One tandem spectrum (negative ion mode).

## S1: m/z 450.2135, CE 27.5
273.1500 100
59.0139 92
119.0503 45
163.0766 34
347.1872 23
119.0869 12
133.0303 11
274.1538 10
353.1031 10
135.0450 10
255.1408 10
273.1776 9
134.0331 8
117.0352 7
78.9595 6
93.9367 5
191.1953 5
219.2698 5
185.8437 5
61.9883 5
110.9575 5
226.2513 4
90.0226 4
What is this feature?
Best ion formula, uncertain: C23H32NO8-.
Assigned peaks: 59.0139 C2H3O2-; 117.0352 C8H5O-; 119.0503 C8H7O-; 119.0869 C9H11-; 133.0303 C8H5O2-; 135.0450 C8H7O2-; 163.0766 C10H11O2-; 273.1500 C17H21O3- (C6H11NO5 lost); 347.1872 C20H27O5- (C3H5NO3 lost)

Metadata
Organism listed for the study: Scutellaria barbata
Acquired on: Q Exactive
Study: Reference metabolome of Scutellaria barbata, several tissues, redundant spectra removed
